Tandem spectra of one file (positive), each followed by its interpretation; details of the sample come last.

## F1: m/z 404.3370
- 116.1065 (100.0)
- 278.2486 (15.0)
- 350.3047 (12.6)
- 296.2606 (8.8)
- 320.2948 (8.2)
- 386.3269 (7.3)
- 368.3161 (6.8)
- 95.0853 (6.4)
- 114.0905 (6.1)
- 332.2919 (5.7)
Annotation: Likely formula C22H45NO5 ([M+H]+, ion C22H46NO5+). RT = 10.4 min.
Annotated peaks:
  350.3047: C22H40NO2+ (3 H2O lost)
  116.1065: C6H14NO+
  114.0905: C6H12NO+
  95.0853: C7H11+

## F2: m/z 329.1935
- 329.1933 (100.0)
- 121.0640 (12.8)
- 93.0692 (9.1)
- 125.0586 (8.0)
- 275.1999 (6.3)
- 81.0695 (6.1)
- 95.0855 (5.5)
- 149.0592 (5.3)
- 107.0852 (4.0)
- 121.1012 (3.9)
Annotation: Tentative composition C13H25N6O4+. The call may need more than this one scan. RT = 10.6 min.
Candidates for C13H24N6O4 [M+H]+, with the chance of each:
  H-Gly-Pro-Arg-OH, NCC(=O)N1CCCC1C(=O)NC(CCCN=C(N)N)C(=O)O 0.35
  not listed 0.65
Annotated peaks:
  329.1933: C13H25N6O4+ (precursor)
  149.0592: C9H9O2+
  125.0586: C7H9O2+
  121.1012: C9H13+
  121.0640: C8H9O+
  107.0852: C8H11+
  95.0855: C7H11+
  93.0692: C7H9+
  81.0695: C6H9+

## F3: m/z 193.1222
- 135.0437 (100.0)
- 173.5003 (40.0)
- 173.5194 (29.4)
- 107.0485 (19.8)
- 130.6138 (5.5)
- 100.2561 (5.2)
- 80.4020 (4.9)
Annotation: Ion formula C12H17O2+; adduct and structure open. RT = 10.7 min.
Annotated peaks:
  135.0437: C8H7O2+ (C4H10 lost)
  107.0485: C7H7O+ (C5H10O lost)

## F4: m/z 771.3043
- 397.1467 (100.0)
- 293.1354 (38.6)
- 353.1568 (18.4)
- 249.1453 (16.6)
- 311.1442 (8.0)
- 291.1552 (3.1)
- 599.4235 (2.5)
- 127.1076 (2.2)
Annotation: Tentative composition C34H52NaO18+. RT = 10.3 min.
Annotated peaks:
  397.1467: C17H26NaO9+
  353.1568: C16H26NaO7+
  293.1354: C14H22NaO5+
  249.1453: C13H22NaO3+

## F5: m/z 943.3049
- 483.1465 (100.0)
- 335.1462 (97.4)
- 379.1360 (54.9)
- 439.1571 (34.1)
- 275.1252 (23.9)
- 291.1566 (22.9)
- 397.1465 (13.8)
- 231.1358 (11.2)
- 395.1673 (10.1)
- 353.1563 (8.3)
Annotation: Tentative composition C40H56NaO24+. RT = 10.5 min.
Annotated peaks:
  483.1465: C20H28NaO12+
  439.1571: C19H28NaO10+
  397.1465: C17H26NaO9+
  395.1673: C18H28NaO8+
  379.1360: C17H24NaO8+
  353.1563: C16H26NaO7+
  335.1462: C16H24NaO6+
  291.1566: C15H24NaO4+
  275.1252: C14H20NaO4+

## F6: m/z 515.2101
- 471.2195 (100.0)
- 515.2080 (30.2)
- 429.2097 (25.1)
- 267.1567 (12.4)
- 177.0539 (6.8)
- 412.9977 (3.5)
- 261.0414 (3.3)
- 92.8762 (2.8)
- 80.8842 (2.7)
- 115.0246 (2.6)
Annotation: Likely formula C22H36O12 ([M+Na]+, ion C22H36NaO12+). RT = 10.5 min.
Annotated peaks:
  515.2080: C22H36NaO12+ (precursor)
  471.2195: C21H36NaO10+ (CO2 lost)
  429.2097: C21H33O9+ (CH3NaO3 lost)
  267.1567: C13H24NaO4+
  177.0539: C10H9O3+

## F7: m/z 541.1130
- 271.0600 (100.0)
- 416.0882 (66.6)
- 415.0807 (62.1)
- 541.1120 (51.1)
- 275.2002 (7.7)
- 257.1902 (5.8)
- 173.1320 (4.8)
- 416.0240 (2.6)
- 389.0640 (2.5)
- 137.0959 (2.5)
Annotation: Tentative composition C30H21O10+. RT = 10.8 min.
Annotated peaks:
  541.1120: C30H21O10+ (precursor)
  416.0882: C24H16O7+•
  415.0807: C24H15O7+
  271.0600: C15H11O5+

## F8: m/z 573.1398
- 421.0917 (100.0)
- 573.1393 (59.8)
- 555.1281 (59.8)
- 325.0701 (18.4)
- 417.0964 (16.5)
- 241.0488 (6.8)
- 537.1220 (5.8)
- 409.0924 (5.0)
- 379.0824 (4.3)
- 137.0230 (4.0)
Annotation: Tentative composition C31H25O11+. RT = 11.0 min.
Annotated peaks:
  573.1393: C31H25O11+ (precursor)
  555.1281: C31H23O10+ (H2O lost)
  421.0917: C23H17O8+
  417.0964: C24H17O7+
  325.0701: C18H13O6+
  241.0488: C14H9O4+

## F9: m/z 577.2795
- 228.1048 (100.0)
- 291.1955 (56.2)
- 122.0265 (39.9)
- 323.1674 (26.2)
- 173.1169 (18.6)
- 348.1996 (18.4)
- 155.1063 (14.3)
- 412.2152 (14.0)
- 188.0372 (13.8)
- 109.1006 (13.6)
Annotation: Low-mass fragments fit 173.1169 C9H17O3+, 155.1063 C9H15O2+, 109.1006 C8H13+. RT = 10.7 min

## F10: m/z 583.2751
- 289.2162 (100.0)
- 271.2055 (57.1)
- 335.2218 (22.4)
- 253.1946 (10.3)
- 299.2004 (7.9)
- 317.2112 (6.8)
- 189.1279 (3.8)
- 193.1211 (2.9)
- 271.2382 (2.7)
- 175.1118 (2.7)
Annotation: Likely formula C29H42O12 ([M+H]+, ion C29H43O12+). RT = 10.9 min.
Annotated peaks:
  299.2004: C20H27O2+
  289.2162: C19H29O2+
  271.2055: C19H27O+
  253.1946: C19H25+

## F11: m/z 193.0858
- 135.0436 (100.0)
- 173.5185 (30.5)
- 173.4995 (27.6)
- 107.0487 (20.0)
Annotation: Ion formula C11H13O3+; adduct and structure open. RT = 10.9 min.
Candidates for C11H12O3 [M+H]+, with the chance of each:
  Piperonyl acetone, CC(=O)CCc1ccc2c(c1)OCO2 0.16
  2,2-dimethyl-4H-1,3-benzodioxine-6-carbaldehyde, CC1(C)OCc2cc(C=O)ccc2O1 0.04
  not listed 0.80
Annotated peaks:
  135.0436: C8H7O2+ (C3H6O lost)
  107.0487: C7H7O+ (C4H6O2 lost)

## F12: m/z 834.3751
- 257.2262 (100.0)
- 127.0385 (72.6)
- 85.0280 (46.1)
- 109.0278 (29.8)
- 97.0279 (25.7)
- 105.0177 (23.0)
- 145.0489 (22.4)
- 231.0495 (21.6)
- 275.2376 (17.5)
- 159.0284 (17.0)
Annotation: Likely formula C38H56O19 ([M+NH4]+, ion C38H60NO19+). RT = 10.9 min.
Annotated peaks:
  257.2262: C19H29+
  231.0495: C9H11O7+
  159.0284: C6H7O5+
  145.0489: C6H9O4+
  127.0385: C6H7O3+
  109.0278: C6H5O2+
  105.0177: C3H5O4+
  97.0279: C5H5O2+
  85.0280: C4H5O2+

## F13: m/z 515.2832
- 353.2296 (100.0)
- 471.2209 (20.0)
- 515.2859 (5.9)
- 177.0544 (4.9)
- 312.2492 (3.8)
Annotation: Likely formula C24H44O10 ([M+Na]+, ion C24H44NaO10+). RT = 10.6 min.
Annotated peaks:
  515.2859: C24H44NaO10+ (precursor)
  353.2296: C18H34NaO5+
  177.0544: C10H9O3+

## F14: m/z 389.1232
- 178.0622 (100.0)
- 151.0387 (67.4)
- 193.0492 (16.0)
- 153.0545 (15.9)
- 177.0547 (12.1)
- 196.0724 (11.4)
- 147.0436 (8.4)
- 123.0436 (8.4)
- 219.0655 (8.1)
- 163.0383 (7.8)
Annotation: Likely formula C20H20O8 ([M+H]+, ion C20H21O8+). RT = 10.4 min.
Candidates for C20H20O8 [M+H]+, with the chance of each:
  COc1cc(C2Oc3cc(C=CC=O)cc(OC)c3OC2CO)cc(O)c1O 0.14
  not listed 0.86
Annotated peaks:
  196.0724: C10H12O4+•
  193.0492: C10H9O4+
  178.0622: C10H10O3+•
  177.0547: C10H9O3+
  163.0383: C9H7O3+
  153.0545: C8H9O3+
  151.0387: C8H7O3+
  147.0436: C9H7O2+
  123.0436: C7H7O2+

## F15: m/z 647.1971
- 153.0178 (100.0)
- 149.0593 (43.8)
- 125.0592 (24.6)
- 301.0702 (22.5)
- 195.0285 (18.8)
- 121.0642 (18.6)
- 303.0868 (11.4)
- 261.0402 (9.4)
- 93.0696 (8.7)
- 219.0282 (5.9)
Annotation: Tentative composition C31H35O15+. RT = 11.0 min.
Annotated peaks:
  301.0702: C16H13O6+
  219.0282: C11H7O5+
  195.0285: C9H7O5+
  153.0178: C7H5O4+
  149.0593: C9H9O2+
  125.0592: C7H9O2+
  121.0642: C8H9O+
  93.0696: C7H9+

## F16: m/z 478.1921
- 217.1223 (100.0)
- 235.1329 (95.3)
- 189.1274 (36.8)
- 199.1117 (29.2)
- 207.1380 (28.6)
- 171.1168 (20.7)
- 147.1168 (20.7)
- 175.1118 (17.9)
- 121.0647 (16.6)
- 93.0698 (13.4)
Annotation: Tentative composition C20H32NO12+. RT = 10.5 min.
Annotated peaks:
  235.1329: C14H19O3+
  217.1223: C14H17O2+
  207.1380: C13H19O2+
  199.1117: C14H15O+
  189.1274: C13H17O+
  175.1118: C12H15O+
  171.1168: C13H15+
  147.1168: C11H15+
  121.0647: C8H9O+
  93.0698: C7H9+

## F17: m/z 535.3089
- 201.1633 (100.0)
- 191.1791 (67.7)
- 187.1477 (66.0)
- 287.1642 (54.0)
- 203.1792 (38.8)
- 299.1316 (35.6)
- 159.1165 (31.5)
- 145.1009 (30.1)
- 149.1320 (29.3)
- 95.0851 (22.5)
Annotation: Low-mass fragments fit 159.1165 C12H15+, 149.1320 C11H17+, 145.1009 C11H13+, 95.0851 C7H11+. RT = 10.7 min

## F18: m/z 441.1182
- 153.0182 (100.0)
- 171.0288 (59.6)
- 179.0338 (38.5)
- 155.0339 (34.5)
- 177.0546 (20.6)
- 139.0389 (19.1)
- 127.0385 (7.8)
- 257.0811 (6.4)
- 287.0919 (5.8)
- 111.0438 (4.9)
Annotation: Likely formula C23H20O9 ([M+H]+, ion C23H21O9+). RT = 10.5 min.
Annotated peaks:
  179.0338: C9H7O4+
  177.0546: C10H9O3+
  171.0288: C7H7O5+
  155.0339: C7H7O4+
  153.0182: C7H5O4+
  139.0389: C7H7O3+
  127.0385: C6H7O3+
  111.0438: C6H7O2+

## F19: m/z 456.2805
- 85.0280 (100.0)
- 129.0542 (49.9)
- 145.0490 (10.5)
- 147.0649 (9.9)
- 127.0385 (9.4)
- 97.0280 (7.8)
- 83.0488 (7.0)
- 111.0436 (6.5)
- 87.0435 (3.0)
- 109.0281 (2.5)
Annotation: Tentatively CCCCCCCCOC1OC(COC2OC(C)C(O)C(O)C2O)C(O)C(O)C1O or a related isomer (C20H38O10, [M+NH4]+). RT = 10.3 min.
Candidates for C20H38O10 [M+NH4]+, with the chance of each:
  CCCCCCCCOC1OC(COC2OC(C)C(O)C(O)C2O)C(O)C(O)C1O 0.17
  CCCCCCCCOC1OC(CO)C(O)C(O)C1OC1OC(C)C(O)C(O)C1O 0.05
  CCCCCCCCOC1OC(CO)C(OC2OC(C)C(O)C(O)C2O)C(O)C1O 0.05
  CCCCCCCCOC1OC(CO)C(O)C(OC2OC(C)C(O)C(O)C2O)C1O 0.04
  not listed 0.69
Annotated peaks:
  147.0649: C6H11O4+
  145.0490: C6H9O4+
  129.0542: C6H9O3+
  127.0385: C6H7O3+
  111.0436: C6H7O2+
  97.0280: C5H5O2+
  85.0280: C4H5O2+
  83.0488: C5H7O+

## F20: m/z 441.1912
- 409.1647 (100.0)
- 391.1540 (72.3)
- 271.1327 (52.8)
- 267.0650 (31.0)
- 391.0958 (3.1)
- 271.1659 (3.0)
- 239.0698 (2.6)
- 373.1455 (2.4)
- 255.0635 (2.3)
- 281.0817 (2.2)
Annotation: Likely formula C25H28O7 ([M+H]+, ion C25H29O7+). RT = 10.7 min

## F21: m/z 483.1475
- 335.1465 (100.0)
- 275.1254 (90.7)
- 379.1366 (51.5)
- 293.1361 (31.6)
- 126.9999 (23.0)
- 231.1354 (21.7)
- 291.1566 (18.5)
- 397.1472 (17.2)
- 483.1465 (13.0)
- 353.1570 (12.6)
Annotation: Likely formula C20H28O12 ([M+Na]+, ion C20H28NaO12+). RT = 10.5 min.
Annotated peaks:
  483.1465: C20H28NaO12+ (precursor)
  397.1472: C19H25O9+ (CH3NaO3 lost)
  379.1366: C19H23O8+
  353.1570: C16H26NaO7+
  291.1566: C15H24NaO4+
  275.1254: C14H20NaO4+
  231.1354: C13H20NaO2+
  126.9999: C3H4NaO4+

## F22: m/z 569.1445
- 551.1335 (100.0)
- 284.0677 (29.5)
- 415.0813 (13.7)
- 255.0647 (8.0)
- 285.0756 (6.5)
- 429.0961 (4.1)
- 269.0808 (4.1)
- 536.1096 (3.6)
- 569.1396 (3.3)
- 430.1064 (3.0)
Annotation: Likely formula C32H24O10 ([M+H]+, ion C32H25O10+). RT = 10.5 min.
Annotated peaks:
  569.1396: C32H25O10+ (precursor)
  551.1335: C32H23O9+ (H2O lost)
  429.0961: C25H17O7+
  285.0756: C16H13O5+
  284.0677: C16H12O5+•
  269.0808: C16H13O4+
  255.0647: C15H11O4+

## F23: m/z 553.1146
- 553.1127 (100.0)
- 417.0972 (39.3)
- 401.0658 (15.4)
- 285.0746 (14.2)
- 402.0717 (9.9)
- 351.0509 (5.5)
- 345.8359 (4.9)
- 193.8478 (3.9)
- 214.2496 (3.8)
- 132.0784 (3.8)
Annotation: Candidate ion formulas, none certain: C19H25N2O17+ (score 0.79, explains 71%). If right, neutral C19H24N2O17, [M+H]+. Under C19H25N2O17+: assigned ions: 417.0972 C12H21N2O14+, 401.0658 C11H17N2O14+, 351.0509 C7H15N2O14+, 285.0746 C16H13O5+. RT = 10.8 min

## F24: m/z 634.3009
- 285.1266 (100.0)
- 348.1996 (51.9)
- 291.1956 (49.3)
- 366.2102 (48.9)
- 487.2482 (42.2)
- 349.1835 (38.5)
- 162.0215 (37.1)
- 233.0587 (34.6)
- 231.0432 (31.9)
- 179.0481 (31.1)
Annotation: Tentative composition C28H48N3O11S+. RT = 10.6 min.
Annotated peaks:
  487.2482: C26H37N3O4S+•
  366.2102: C16H32NO8+
  348.1996: C16H30NO7+
  162.0215: C5H8NO3S+

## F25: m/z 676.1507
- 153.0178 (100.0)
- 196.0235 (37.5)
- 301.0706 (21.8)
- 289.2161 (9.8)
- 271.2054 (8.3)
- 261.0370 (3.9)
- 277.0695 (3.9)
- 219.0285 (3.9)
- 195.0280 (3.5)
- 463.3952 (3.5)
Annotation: Tentative composition C30H30NO17+. RT = 11.1 min.
Annotated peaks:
  301.0706: C16H13O6+
  196.0235: C8H6NO5+
  153.0178: C7H5O4+

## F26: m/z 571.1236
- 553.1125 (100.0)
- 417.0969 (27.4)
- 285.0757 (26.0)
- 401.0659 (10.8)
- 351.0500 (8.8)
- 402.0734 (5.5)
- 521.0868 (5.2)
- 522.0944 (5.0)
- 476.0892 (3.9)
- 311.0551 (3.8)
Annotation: Likely formula C31H22O11 ([M+H]+, ion C31H23O11+). RT = 10.8 min.
Annotated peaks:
  553.1125: C31H21O10+ (H2O lost)
  285.0757: C16H13O5+

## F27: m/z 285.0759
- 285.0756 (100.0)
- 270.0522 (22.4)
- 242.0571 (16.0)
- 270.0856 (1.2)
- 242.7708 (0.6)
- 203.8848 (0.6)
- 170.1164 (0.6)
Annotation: Tentatively Acacetin, COc1ccc(-c2cc(=O)c3c(O)cc(O)cc3o2)cc1 or a related isomer (C16H12O5, [M+H]+). RT = 11.1 min.
Candidates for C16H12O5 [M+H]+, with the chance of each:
  Acacetin, COc1ccc(-c2cc(=O)c3c(O)cc(O)cc3o2)cc1 0.10
  Genkwanin, COc1cc(O)c2c(=O)cc(-c3ccc(O)cc3)oc2c1 0.08
  not listed 0.82
Annotated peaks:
  285.0756: C16H13O5+ (precursor)
  270.0522: C15H10O5+•
  242.0571: C14H10O4+•

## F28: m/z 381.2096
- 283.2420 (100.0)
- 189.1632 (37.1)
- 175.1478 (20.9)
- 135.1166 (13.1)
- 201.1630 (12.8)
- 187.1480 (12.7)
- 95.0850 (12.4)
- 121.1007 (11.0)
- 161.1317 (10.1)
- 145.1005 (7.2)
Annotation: Tentative composition C21H33O4S+. RT = 10.4 min.
Annotated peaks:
  283.2420: C21H31+ (H2O4S lost)
  201.1630: C15H21+
  189.1632: C14H21+
  187.1480: C14H19+
  175.1478: C13H19+
  161.1317: C12H17+
  145.1005: C11H13+
  135.1166: C10H15+
  121.1007: C9H13+
  95.0850: C7H11+

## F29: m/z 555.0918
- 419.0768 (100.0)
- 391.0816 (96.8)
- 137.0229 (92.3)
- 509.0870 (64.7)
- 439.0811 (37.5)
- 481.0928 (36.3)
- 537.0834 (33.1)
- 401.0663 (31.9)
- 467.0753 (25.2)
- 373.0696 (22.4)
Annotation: Likely formula C30H18O11 ([M+H]+, ion C30H19O11+). RT = 11.0 min

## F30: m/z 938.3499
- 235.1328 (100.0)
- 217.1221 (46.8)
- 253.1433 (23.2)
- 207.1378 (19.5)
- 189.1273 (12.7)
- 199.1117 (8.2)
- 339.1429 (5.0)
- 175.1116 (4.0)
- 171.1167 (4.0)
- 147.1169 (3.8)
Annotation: Tentative composition C40H60NO24+. This ion alone may not settle the call. RT = 10.5 min.
Annotated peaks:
  339.1429: C17H23O7+
  253.1433: C14H21O4+
  235.1328: C14H19O3+
  217.1221: C14H17O2+
  207.1378: C13H19O2+
  199.1117: C14H15O+
  189.1273: C13H17O+
  175.1116: C12H15O+
  171.1167: C13H15+

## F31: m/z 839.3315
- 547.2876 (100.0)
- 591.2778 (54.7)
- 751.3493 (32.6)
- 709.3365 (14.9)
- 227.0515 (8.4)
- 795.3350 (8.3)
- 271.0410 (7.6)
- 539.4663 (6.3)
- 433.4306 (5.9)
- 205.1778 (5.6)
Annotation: Likely formula C38H56O19 ([M+Na]+, ion C38H56NaO19+). This ion alone may not settle the call. RT = 11.0 min.
Annotated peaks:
  709.3365: C34H54NaO14+
  591.2778: C31H43O11+
  271.0410: C9H12NaO8+
  227.0515: C8H12NaO6+

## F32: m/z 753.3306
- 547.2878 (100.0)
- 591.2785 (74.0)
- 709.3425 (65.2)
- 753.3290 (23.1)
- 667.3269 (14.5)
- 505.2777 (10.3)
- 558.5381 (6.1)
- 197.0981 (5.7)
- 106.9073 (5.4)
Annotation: Likely formula C35H54O16 ([M+Na]+, ion C35H54NaO16+). RT = 10.7 min.
Annotated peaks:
  753.3290: C35H54NaO16+ (precursor)
  667.3269: C32H52NaO13+ (C3H2O3 lost)
  591.2785: C31H43O11+
  547.2878: C30H43O9+
  505.2777: C28H41O8+

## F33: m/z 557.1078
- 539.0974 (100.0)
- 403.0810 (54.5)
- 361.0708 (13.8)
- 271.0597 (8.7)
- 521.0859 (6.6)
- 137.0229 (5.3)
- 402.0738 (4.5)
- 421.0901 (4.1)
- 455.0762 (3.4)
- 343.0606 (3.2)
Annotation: Likely formula C30H20O11 ([M+H]+, ion C30H21O11+). RT = 10.8 min

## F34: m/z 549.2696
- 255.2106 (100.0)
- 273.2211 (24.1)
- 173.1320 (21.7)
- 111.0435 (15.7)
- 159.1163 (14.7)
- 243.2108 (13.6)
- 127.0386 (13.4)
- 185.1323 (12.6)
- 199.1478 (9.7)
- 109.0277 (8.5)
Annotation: Tentative composition C29H41O10+. RT = 10.8 min.
Annotated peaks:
  273.2211: C19H29O+
  255.2106: C19H27+
  243.2108: C18H27+
  199.1478: C15H19+
  185.1323: C14H17+
  173.1320: C13H17+
  159.1163: C12H15+
  127.0386: C6H7O3+
  111.0435: C6H7O2+
  109.0277: C6H5O2+

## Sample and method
Organism or sample type: Sorghum bicolor
MS platform: Orbitrap Fusion
Method: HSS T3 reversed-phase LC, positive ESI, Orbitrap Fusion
Strain: accession PI29
Material: root
Dataset: Sorghum Root Metabolomics
